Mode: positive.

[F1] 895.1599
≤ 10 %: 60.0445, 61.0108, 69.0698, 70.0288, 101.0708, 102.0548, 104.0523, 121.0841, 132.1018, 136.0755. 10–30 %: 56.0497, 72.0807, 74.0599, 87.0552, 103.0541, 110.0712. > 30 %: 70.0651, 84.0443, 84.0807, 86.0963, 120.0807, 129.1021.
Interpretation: Small ions: 132.1018 C6H14NO2+, 110.0712 C5H8N3+, 103.0541 C8H7+, 102.0548 C4H8NO2+, 101.0708 C4H9N2O+, 87.0552 C3H7N2O+, 86.0963 C5H12N+, 84.0807 C5H10N+, 84.0443 C4H6NO+, 74.0599 C3H8NO+, 72.0807 C4H10N+, 70.0651 C4H8N+, 70.0288 C3H4NO+, 69.0698 C5H9+, 60.0445 C2H6NO+, 56.0497 C3H6N+. Commonly read as 110.0712 (histidine immonium), 86.0963 (leucine or isoleucine immonium), 84.0807 (lysine or pipecolate immonium), though other structures fit. No confident formula. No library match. RT = 284 s

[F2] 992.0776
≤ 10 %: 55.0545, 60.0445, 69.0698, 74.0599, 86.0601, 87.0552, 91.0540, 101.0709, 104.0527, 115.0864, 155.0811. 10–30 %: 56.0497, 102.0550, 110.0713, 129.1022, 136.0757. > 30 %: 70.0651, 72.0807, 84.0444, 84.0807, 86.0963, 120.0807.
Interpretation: Small ions: 110.0713 C5H8N3+, 102.0550 C4H8NO2+, 101.0709 C4H9N2O+, 86.0963 C5H12N+, 84.0807 C5H10N+, 84.0444 C4H6NO+, 74.0599 C3H8NO+, 72.0807 C4H10N+, 70.0651 C4H8N+, 69.0698 C5H9+, 56.0497 C3H6N+, 55.0545 C4H7+. Commonly read as 110.0713 (histidine immonium), 86.0963 (leucine or isoleucine immonium), 84.0807 (lysine or pipecolate immonium), though other structures fit. No confident formula. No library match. RT = 284 s

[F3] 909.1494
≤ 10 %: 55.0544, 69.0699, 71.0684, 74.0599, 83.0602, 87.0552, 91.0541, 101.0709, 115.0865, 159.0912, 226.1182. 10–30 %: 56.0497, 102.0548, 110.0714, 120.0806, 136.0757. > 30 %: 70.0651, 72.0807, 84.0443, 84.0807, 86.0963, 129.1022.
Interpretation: Small ions: 159.0912 C10H11N2+, 110.0714 C5H8N3+, 102.0548 C4H8NO2+, 101.0709 C4H9N2O+, 91.0541 C7H7+, 87.0552 C3H7N2O+, 86.0963 C5H12N+, 84.0807 C5H10N+, 84.0443 C4H6NO+, 83.0602 C4H7N2+, 74.0599 C3H8NO+, 72.0807 C4H10N+, 70.0651 C4H8N+, 69.0699 C5H9+, 56.0497 C3H6N+, 55.0544 C4H7+. Commonly read as 110.0714 (histidine immonium), 86.0963 (leucine or isoleucine immonium), 84.0807 (lysine or pipecolate immonium), though other structures fit. No confident formula. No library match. RT = 285 s

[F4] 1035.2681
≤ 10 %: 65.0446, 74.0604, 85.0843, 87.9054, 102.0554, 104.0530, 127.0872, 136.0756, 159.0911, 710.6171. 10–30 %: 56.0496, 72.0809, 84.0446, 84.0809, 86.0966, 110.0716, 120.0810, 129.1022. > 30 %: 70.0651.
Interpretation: Small ions: 159.0911 C10H11N2+, 102.0554 C4H8NO2+, 86.0966 C5H12N+, 84.0809 C5H10N+, 84.0446 C4H6NO+, 72.0809 C4H10N+, 70.0651 C4H8N+, 56.0496 C3H6N+. Commonly read as 86.0966 (leucine or isoleucine immonium), 84.0809 (lysine or pipecolate immonium), 84.0446 (glutamate or glutamine fragment), though other structures fit. No confident formula. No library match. RT = 285 s

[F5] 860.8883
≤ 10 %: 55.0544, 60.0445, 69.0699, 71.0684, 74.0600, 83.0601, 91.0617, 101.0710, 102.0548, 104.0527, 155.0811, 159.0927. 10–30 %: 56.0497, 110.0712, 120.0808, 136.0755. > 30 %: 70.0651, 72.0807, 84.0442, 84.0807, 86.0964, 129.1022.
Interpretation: Small ions: 155.0811 C7H11N2O2+, 110.0712 C5H8N3+, 102.0548 C4H8NO2+, 101.0710 C4H9N2O+, 86.0964 C5H12N+, 84.0807 C5H10N+, 84.0442 C4H6NO+, 83.0601 C4H7N2+, 74.0600 C3H8NO+, 72.0807 C4H10N+, 70.0651 C4H8N+, 69.0699 C5H9+, 60.0445 C2H6NO+, 56.0497 C3H6N+, 55.0544 C4H7+. Commonly read as 110.0712 (histidine immonium), 86.0964 (leucine or isoleucine immonium), 84.0807 (lysine or pipecolate immonium), though other structures fit. No confident formula. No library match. RT = 285 s

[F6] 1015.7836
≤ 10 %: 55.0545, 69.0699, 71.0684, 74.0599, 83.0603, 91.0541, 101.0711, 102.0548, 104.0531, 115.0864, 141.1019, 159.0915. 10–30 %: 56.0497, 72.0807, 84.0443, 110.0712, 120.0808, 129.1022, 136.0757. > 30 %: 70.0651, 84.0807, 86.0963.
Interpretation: Small ions: 115.0864 C5H11N2O+, 110.0712 C5H8N3+, 102.0548 C4H8NO2+, 101.0711 C4H9N2O+, 86.0963 C5H12N+, 84.0807 C5H10N+, 84.0443 C4H6NO+, 83.0603 C4H7N2+, 74.0599 C3H8NO+, 72.0807 C4H10N+, 70.0651 C4H8N+, 56.0497 C3H6N+, 55.0545 C4H7+. Commonly read as 110.0712 (histidine immonium), 86.0963 (leucine or isoleucine immonium), 84.0807 (lysine or pipecolate immonium), though other structures fit. No confident formula. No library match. RT = 285 s

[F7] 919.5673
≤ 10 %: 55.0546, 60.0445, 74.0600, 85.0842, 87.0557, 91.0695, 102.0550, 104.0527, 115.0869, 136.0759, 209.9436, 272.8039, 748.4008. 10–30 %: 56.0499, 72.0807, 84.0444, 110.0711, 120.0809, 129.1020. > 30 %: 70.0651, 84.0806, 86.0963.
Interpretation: Small ions: 115.0869 C5H11N2O+, 110.0711 C5H8N3+, 102.0550 C4H8NO2+, 87.0557 C3H7N2O+, 86.0963 C5H12N+, 84.0806 C5H10N+, 84.0444 C4H6NO+, 72.0807 C4H10N+, 70.0651 C4H8N+, 60.0445 C2H6NO+, 56.0499 C3H6N+, 55.0546 C4H7+. Commonly read as 110.0711 (histidine immonium), 86.0963 (leucine or isoleucine immonium), 84.0806 (lysine or pipecolate immonium), though other structures fit. No confident formula. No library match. RT = 285 s

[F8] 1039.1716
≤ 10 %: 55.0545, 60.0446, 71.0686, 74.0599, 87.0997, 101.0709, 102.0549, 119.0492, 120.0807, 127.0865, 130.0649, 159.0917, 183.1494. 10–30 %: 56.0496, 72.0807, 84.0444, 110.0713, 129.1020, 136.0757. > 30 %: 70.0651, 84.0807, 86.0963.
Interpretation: Small ions: 159.0917 C10H11N2+, 130.0649 C9H8N+, 110.0713 C5H8N3+, 101.0709 C4H9N2O+, 86.0963 C5H12N+, 84.0807 C5H10N+, 84.0444 C4H6NO+, 74.0599 C3H8NO+, 72.0807 C4H10N+, 70.0651 C4H8N+, 60.0446 C2H6NO+, 56.0496 C3H6N+, 55.0545 C4H7+. Commonly read as 86.0963 (leucine or isoleucine immonium), 84.0807 (lysine or pipecolate immonium), 84.0444 (glutamate or glutamine fragment), though other structures fit. No confident formula. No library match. RT = 286 s

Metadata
Organism or sample type: Mus musculus
Mass spectrometer: Q Exactive
Preparation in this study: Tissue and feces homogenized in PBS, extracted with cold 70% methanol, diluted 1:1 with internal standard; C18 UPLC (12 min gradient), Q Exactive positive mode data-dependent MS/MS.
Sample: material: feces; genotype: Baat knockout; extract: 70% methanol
Study: BAAT knockout mouse metabolome
